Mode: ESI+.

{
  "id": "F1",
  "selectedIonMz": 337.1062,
  "ions": [[84.0446, 11, "C4H6NO+"], [91.0206, 2], [119.0160, 100, "C4H7O2S+"], [120.0191, 6], [120.0813, 4], [121.0109, 4, "C7H5S+"], [130.0509, 6], [144.0471, 6, "C6H10NOS+"], [162.0585, 4], [190.0524, 5, "C7H12NO3S+"], [191.0371, 32, "C7H11O4S+"], [208.0636, 4, "C7H14NO4S+"]]
}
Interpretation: [M+H]+ of C12H20N2O7S; probably Glutamyl-S-(C4H7O2)-Cysteine, CC(CSCC(NC(=O)CCC(N)C(=O)O)C(=O)O)C(=O)O or a near isomer. Likely class: Carboxylic acids and derivatives. Observed at 0.6 min.
Structure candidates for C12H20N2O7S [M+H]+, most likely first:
  Glutamyl-S-(C4H7O2)-Cysteine, CC(CSCC(NC(=O)CCC(N)C(=O)O)C(=O)O)C(=O)O 28%
  not listed 72%

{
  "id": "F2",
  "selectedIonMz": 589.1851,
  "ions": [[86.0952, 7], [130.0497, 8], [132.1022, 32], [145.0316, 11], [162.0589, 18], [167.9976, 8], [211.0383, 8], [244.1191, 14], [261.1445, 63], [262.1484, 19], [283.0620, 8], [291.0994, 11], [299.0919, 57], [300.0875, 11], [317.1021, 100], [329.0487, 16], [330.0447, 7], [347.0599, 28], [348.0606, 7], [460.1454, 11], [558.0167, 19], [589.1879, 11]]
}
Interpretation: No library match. No confident formula. By mass alone: 132.1022 C6H14NO2+, 130.0497 C5H8NO3+. Observed at 1.2 min.

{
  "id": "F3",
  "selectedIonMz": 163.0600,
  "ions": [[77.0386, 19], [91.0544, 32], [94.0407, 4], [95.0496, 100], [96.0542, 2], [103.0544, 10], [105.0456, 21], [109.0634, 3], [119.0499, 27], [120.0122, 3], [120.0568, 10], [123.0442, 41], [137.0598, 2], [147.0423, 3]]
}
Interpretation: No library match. No confident formula. By mass alone: 95.0496 C6H7O+. Observed at 0.3 min.

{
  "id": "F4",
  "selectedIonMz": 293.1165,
  "ions": [[73.0122, 3], [84.0448, 56, "C4H6NO+"], [86.9898, 19, "C3H3OS+"], [99.0262, 4], [102.0558, 4], [105.0006, 33, "C3H5O2S+"], [118.0693, 3], [130.0503, 9, "C5H8NO3+ from *C(=O)CCC(N)C(=O)O"], [145.0313, 32, "C6H9O2S+"], [147.0473, 100, "C6H11O2S+ from *C(CSCCC)C(=O)O"], [148.0530, 7], [149.0443, 3], [163.0762, 2]]
}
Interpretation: Likely CCCSCC(NC(=O)CCC(N)C(=O)O)C(=O)O (C11H20N2O5S, [M+H]+). Likely class: Carboxylic acids and derivatives. Observed at 1.4 min.
Structure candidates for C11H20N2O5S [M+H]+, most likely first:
  CCCSCC(NC(=O)CCC(N)C(=O)O)C(=O)O 73%
  not listed 27%

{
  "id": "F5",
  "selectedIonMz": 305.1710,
  "ions": [[84.0445, 100, "C4H6NO+"], [88.0396, 13, "C3H6NO2+"], [95.0857, 31, "C7H11+"], [112.1122, 88, "C7H14N+"], [113.0957, 12, "C7H13O+"], [113.1162, 7], [125.0734, 8], [128.1072, 19, "C7H14NO+"], [130.0504, 62, "C5H8NO3+"], [154.0500, 32, "C7H8NO3+"], [158.1171, 42, "C8H16NO2+"], [159.1237, 7], [171.0757, 11, "C7H11N2O3+"], [176.1259, 8], [178.1253, 14], [200.0549, 9], [217.0837, 6], [224.1299, 23], [240.1208, 7], [242.1387, 6, "C12H20NO4+"], [270.1345, 12, "C13H20NO5+"], [288.1469, 6]]
}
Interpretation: C13H25N2O6+; most likely C13H24N2O6 as [M+H]+. No structure assigned. Likely class: Carboxylic acids and derivatives. Observed at 0.7 min.

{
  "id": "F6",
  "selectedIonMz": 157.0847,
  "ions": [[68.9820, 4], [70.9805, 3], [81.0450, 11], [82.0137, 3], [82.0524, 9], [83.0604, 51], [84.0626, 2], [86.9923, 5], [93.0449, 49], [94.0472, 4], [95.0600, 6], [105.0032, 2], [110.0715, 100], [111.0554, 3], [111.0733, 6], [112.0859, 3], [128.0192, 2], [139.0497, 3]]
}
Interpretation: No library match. No confident formula. By mass alone: 110.0715 C5H8N3+, 95.0600 C5H7N2+, 83.0604 C4H7N2+, 81.0450 C4H5N2+. Possible markers: 110.0715 (histidine immonium). Observed at 0.2 min.

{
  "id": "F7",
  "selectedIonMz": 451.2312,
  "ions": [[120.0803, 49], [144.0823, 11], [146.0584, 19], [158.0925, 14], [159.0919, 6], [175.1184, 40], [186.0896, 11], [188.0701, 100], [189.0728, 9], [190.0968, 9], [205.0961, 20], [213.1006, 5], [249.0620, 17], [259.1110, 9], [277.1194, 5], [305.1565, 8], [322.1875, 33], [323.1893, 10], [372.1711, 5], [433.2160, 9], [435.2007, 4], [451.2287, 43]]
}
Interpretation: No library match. No confident formula. Neutral losses: C5H7NO3 to 322.1875. By mass alone: 159.0919 C10H11N2+, 158.0925 C6H12N3O2+, 120.0803 C8H10N+. Possible markers: 120.0803 (phenylalanine immonium). Observed at 0.9 min.

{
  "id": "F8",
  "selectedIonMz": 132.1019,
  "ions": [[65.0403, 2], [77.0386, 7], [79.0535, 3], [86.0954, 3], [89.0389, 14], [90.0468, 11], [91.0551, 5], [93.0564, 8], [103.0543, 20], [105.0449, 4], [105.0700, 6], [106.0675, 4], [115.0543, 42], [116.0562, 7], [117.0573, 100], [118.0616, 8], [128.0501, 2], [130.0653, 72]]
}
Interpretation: The ion is C6H14NO2+. Much of the strong signal is not assigned to this ion. Observed at 1.0 min.

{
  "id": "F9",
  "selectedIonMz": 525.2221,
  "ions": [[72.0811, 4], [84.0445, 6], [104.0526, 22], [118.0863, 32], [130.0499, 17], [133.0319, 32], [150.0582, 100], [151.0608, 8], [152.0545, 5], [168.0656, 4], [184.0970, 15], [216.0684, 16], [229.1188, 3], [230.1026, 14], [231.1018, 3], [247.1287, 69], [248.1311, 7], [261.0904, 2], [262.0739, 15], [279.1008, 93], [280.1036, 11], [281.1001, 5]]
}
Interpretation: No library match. No confident formula. By mass alone: 130.0499 C5H8NO3+, 118.0863 C5H12NO2+, 84.0445 C4H6NO+. Observed at 0.5 min.

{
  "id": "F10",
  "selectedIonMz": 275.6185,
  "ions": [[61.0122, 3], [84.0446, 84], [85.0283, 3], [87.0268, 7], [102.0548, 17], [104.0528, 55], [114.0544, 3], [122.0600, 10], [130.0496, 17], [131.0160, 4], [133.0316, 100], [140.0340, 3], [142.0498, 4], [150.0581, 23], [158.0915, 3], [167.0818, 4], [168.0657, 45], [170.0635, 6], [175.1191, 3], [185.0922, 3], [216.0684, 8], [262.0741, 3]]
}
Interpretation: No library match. No confident formula. Observed at 0.4 min.

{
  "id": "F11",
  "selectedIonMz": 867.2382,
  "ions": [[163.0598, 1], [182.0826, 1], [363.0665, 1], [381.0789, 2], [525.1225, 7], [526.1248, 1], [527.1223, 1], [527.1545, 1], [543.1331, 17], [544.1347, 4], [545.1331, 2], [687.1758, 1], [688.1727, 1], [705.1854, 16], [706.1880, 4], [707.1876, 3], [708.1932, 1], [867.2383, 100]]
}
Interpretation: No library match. No confident formula. Neutral losses: C6H10O5 to 705.1854, C12H20O10 to 543.1331. Observed at 0.2 min.

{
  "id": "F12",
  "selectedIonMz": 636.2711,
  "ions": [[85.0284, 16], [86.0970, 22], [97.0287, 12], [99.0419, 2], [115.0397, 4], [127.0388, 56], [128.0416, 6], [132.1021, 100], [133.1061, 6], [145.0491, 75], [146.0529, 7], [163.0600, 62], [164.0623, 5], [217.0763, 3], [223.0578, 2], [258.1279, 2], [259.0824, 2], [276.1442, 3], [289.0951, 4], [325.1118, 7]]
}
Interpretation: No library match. No confident formula. By mass alone: 163.0600 C6H11O5+, 132.1021 C6H14NO2+, 127.0388 C6H7O3+, 97.0287 C5H5O2+, 85.0284 C4H5O2+. Possible markers: 163.0600 (hexose oxonium). Observed at 0.4 min.

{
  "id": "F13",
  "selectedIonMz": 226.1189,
  "ions": [[70.0662, 12], [84.0452, 27, "C4H6NO+"], [91.0540, 6, "C7H7+"], [93.0706, 5, "C7H9+"], [103.0544, 11, "C8H7+"], [112.0869, 5, "C5H10N3+"], [116.0715, 9, "C5H10NO2+"], [120.0811, 100, "C8H10N+"], [121.0673, 4], [121.0848, 7], [123.0798, 4, "C8H11O+"], [130.0647, 17, "C9H8N+"], [130.0970, 7, "C5H12N3O+"], [142.0644, 5], [143.0761, 8], [156.0803, 9], [158.0915, 10, "C6H12N3O2+"], [175.1185, 22], [184.0747, 8], [186.0911, 41], [187.0971, 4], [201.0948, 7]]
}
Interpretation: Ion formula probably C10H16N3O3+. The call may need more than this one scan. Observed at 0.9 min.

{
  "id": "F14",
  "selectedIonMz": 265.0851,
  "ions": [[73.0288, 6, "C3H5O2+"], [77.0061, 4], [84.0447, 35, "C4H6NO+"], [90.0376, 3], [102.0550, 2], [119.0161, 100, "C4H7O2S+ from *C(CSC)C(=O)O"], [120.0188, 4], [121.0122, 4, "C3H5O5+"], [130.0499, 12, "C5H8NO3+ from *C(=O)CCC(N)C(=O)O"], [136.0431, 2], [136.0614, 4], [202.0530, 3]]
}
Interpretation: Likely Glutamyl-S-methylcysteine, CSCC(NC(=O)CCC(N)C(=O)O)C(=O)O (C9H16N2O5S, [M+H]+). Likely class: Carboxylic acids and derivatives. Observed at 0.3 min.
Structure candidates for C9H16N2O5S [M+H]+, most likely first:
  Glutamyl-S-methylcysteine, CSCC(NC(=O)CCC(N)C(=O)O)C(=O)O 71%
  not listed 29%

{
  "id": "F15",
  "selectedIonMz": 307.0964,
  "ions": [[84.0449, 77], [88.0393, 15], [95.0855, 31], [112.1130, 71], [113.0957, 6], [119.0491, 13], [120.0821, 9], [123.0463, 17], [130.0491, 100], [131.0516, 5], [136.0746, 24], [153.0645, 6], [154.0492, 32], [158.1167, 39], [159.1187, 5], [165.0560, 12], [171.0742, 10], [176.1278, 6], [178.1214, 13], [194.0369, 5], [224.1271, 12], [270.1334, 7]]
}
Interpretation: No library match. No confident formula. By mass alone: 113.0957 C7H13O+, 95.0855 C7H11+, 88.0393 C3H6NO2+, 84.0449 C4H6NO+. Possible markers: 84.0449 (glutamate or glutamine fragment). Observed at 0.7 min.

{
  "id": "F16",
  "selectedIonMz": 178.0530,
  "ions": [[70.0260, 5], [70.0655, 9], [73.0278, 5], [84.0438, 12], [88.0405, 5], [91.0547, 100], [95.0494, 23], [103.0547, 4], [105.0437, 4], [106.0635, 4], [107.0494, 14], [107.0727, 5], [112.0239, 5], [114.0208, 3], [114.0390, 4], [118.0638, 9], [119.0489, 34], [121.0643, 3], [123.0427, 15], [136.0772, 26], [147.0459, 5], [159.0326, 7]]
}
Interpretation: The ion is C6H12NO3S+. A better scan would help confirm this. Much of the strong signal is not assigned to this ion. Observed at 0.3 min.

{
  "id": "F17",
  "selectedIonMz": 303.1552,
  "ions": [[84.0453, 50, "C4H6NO+"], [93.0699, 12, "C7H9+"], [95.0846, 33, "C7H11+"], [110.0998, 6], [111.0807, 6, "C7H11O+"], [112.1120, 100, "C7H14N+"], [113.0978, 12], [113.1140, 8], [123.0805, 8, "C8H11O+"], [128.1060, 51, "C7H14NO+"], [129.1086, 5], [130.0506, 45, "C5H8NO3+"], [130.1224, 10, "C7H16NO+"], [158.1176, 47, "C8H16NO2+"], [174.1123, 12, "C8H16NO3+"], [176.1228, 6], [178.1239, 19], [194.1178, 11, "C11H16NO2+"], [196.1334, 5, "C11H18NO2+"], [224.1270, 12], [240.1227, 7, "C12H18NO4+"], [270.1322, 9]]
}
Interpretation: Ion formula probably C13H23N2O6+. Observed at 0.7 min.

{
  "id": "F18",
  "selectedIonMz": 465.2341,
  "ions": [[84.0445, 6, "C4H6NO+"], [86.0964, 25, "C5H12N+"], [87.0999, 3], [130.0495, 9, "C5H8NO3+"], [132.1017, 67, "C6H14NO2+"], [133.1042, 4], [170.1177, 4], [188.0705, 11, "C11H10NO2+"], [198.1124, 21, "C10H16NO3+"], [199.1150, 2], [243.1330, 4], [244.1183, 21, "C11H18NO5+"], [245.1196, 2], [261.1441, 100, "C11H21N2O5+"], [262.1478, 13]]
}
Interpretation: Ion formula probably C22H33N4O7+. Observed at 1.0 min.

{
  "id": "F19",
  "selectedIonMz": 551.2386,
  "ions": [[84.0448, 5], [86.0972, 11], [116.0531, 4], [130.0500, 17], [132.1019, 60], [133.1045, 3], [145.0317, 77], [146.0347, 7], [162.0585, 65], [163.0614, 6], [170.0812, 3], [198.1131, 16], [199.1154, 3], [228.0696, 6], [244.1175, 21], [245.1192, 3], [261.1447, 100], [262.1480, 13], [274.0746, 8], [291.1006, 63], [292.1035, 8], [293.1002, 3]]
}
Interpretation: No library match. No confident formula. By mass alone: 132.1019 C6H14NO2+, 130.0500 C5H8NO3+, 84.0448 C4H6NO+. Observed at 1.1 min.

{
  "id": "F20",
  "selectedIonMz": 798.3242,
  "ions": [[85.0287, 10, "C4H5O2+"], [86.0969, 4, "C5H12N+"], [97.0294, 4, "C5H5O2+"], [127.0392, 31, "C6H7O3+"], [132.1017, 32, "C6H14NO2+"], [145.0498, 69, "C6H9O4+"], [146.0530, 5], [163.0597, 100, "C6H11O5+"], [164.0643, 6], [217.0702, 3], [223.0593, 3], [253.0675, 3], [259.0819, 6, "C11H15O7+"], [271.0797, 6], [276.1457, 4], [289.0902, 15], [290.0952, 3], [307.1019, 3], [325.1133, 21, "C12H21O10+"], [326.1147, 6], [622.0284, 25], [623.0369, 3]]
}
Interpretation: Ion formula probably C30H56NO23+. Observed at 0.4 min.

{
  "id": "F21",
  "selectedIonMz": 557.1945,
  "ions": [[84.0447, 4], [104.0530, 18, "C4H10NS+"], [130.0500, 9, "C5H8NO3+ from *C(=O)CCC(N)C(=O)O"], [133.0319, 27, "C5H9O2S+ from *C(CCSC)C(=O)O"], [150.0583, 100, "C5H12NO2S+ from *NC(CCSC)C(=O)O"], [151.0606, 6], [152.0548, 5, "C4H10NO5+"], [168.0655, 3], [216.0688, 14, "C9H14NO3S+"], [262.0745, 16, "C10H16NO5S+ from *C(CCC(=O)NC(CCSC)C(=O)O)C(=O)O"], [263.0791, 2], [279.1010, 98], [280.1038, 11], [281.0993, 5]]
}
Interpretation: Likely gamma-Glutamylmethionine, CSCCC(NC(=O)CCC(N)C(=O)O)C(=O)O (C10H18N2O5S, [2M+H]+). This ion alone may not settle the call. Observed at 0.5 min.

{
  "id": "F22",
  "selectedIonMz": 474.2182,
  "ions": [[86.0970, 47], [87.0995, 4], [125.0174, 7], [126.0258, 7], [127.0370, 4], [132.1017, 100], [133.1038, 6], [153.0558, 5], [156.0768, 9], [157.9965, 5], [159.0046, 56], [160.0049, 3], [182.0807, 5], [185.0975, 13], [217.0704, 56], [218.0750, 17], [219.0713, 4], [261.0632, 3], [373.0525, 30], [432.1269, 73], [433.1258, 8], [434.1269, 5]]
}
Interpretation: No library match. No confident formula. By mass alone: 156.0768 C6H10N3O2+, 132.1017 C6H14NO2+. Observed at 0.4 min.

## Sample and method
Source given for the study: Homo sapiens
Acquired on: maXis
Study design: A foodomics reference dataset profiling metabolites of many foods, beverages, feces and plasma by untargeted LC-MS/MS. Each run is a different food item, so there is no designed comparison between conditions.
This injection: extract: ethanol; method: C18 RP-UHPLC, positive polarity, Bruker maXis Impact; material: winter.onions
Title: CIAO C18-LC-MS/MS Positive Polarity
Accession: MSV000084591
